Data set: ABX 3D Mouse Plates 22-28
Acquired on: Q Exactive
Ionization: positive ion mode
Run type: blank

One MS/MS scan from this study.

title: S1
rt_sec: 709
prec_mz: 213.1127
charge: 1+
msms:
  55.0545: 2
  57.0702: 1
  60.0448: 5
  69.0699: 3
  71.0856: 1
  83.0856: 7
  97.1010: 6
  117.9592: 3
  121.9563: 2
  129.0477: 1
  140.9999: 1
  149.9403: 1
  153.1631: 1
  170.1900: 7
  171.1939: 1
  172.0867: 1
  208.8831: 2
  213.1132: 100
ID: Likely inorganic or metal-containing ion. This scan alone may not settle the call.
